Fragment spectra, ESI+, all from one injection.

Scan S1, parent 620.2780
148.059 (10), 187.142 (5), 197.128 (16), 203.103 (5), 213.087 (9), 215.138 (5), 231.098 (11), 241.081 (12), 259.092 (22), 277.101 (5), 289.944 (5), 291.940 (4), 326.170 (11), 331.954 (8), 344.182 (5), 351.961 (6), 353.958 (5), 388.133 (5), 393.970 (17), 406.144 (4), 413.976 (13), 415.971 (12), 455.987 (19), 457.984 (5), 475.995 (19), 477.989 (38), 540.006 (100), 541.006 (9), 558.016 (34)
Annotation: C25H42N5O13+; most likely C25H41N5O13 as [M+H]+. No structure assigned. Much of the strong signal is not assigned to this ion. Retention 2.7 min.

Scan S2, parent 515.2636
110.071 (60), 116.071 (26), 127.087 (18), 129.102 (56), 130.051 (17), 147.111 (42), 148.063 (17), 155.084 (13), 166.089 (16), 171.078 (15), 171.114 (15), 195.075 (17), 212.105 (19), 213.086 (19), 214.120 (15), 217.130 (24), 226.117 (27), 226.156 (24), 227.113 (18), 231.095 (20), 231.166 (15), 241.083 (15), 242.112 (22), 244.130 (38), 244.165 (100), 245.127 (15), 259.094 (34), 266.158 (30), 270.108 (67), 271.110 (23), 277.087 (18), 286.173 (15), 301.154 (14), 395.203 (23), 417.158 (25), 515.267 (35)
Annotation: Low-mass fragments fit 129.102 C6H13N2O+, 127.087 C6H11N2O+, 116.071 C5H10NO2+, 110.071 C5H8N3+. Often a marker: 110.071 (histidine immonium); isomers are possible. Retention 2.8 min.

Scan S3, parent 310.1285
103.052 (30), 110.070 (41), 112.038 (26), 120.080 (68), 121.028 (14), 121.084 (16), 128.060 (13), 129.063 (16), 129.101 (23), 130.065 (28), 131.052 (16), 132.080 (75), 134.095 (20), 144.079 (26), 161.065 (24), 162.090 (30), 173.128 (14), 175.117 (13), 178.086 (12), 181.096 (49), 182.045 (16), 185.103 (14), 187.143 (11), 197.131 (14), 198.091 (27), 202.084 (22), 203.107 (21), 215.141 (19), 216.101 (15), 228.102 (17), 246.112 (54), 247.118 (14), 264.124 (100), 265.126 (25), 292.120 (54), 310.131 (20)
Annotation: Tentative composition C15H20NO6+. Retention 2.8 min.

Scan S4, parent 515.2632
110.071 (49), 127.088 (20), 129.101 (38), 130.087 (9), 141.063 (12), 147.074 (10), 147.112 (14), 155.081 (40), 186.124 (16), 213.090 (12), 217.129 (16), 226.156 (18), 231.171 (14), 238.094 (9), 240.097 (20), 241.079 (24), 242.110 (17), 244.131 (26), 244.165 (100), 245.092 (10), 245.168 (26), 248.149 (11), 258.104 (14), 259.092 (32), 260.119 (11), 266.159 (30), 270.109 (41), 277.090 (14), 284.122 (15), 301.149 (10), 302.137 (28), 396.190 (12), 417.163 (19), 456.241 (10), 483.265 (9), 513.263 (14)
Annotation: Low-mass fragments fit 147.112 C6H15N2O2+, 110.071 C5H8N3+. Often a marker: 110.071 (histidine immonium); isomers are possible. Retention 2.8 min.

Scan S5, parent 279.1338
116.069 (28), 119.049 (18, C8H7O+), 120.081 (5), 130.049 (22, C5H8NO3+), 136.075 (100, C8H10NO+), 137.079 (10), 167.081 (15, C8H11N2O2+), 181.096 (9, C9H13N2O2+), 213.086 (47, C9H13N2O4+), 214.091 (10)
Annotation: [M+H]+ of C14H18N2O4; a weak lead is tyrosyl-proline, NC(Cc1ccc(O)cc1)C(=O)N1CCCC1C(=O)O or something close to it. Retention 2.8 min.
Possible structures for C14H18N2O4 [M+H]+ (probability): tyrosyl-proline, NC(Cc1ccc(O)cc1)C(=O)N1CCCC1C(=O)O, p=38% | not listed, p=62%

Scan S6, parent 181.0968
98.059 (5, C5H8NO+), 108.071 (2), 110.071 (6), 121.077 (4), 122.080 (2), 125.070 (55, C6H9N2O+), 126.076 (4), 130.066 (3), 131.977 (5), 135.093 (9), 137.072 (4), 137.102 (3), 138.972 (3), 153.099 (10), 170.054 (3), 179.087 (2), 181.096 (100, C9H13N2O2+ (precursor))
Annotation: The ion is C9H13N2O2+. This scan alone may not settle the call. Retention 2.9 min.

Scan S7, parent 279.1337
116.069 (19, C5H10NO2+), 119.049 (18, C8H7O+), 129.102 (4, C6H13N2O+), 130.048 (8), 136.075 (100, C8H10NO+), 137.080 (13), 167.080 (5, C8H11N2O2+), 181.096 (8, C9H13N2O2+), 213.086 (23, C9H13N2O4+), 214.091 (6)
Annotation: [M+H]+ of C14H18N2O4; a weak lead is tyrosyl-proline, NC(Cc1ccc(O)cc1)C(=O)N1CCCC1C(=O)O or something close to it. Likely class: Carboxylic acids and derivatives. Retention 2.9 min.
Possible structures for C14H18N2O4 [M+H]+ (probability): tyrosyl-proline, NC(Cc1ccc(O)cc1)C(=O)N1CCCC1C(=O)O, p=38% | not listed, p=62%

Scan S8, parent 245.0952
125.070 (17, C6H9N2O+), 153.101 (5, C8H13N2O+), 181.097 (100, C9H13N2O2+), 182.100 (11)
Annotation: [M+H]+ of C10H16N2O3S; a weak lead is Cyclo(L-Pro-OMet), C[S+]([O-])CCC1NC(=O)C2CCCN2C1=O or something close to it. Retention 2.9 min.
Possible structures for C10H16N2O3S [M+H]+ (probability): Cyclo(L-Pro-OMet), C[S+]([O-])CCC1NC(=O)C2CCCN2C1=O, p=63% | not listed, p=37%

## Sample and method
Sample origin: Staphylococcus aureus
Acquired on: maXis
Strain: JE2
Material: culture supernatant
Time: day 8
Medium: BHI broth, anaerobic
Treatment: monoculture
Extract: methanol-water (4:1)
Project: C.acnes and S.aureus BHI coculture
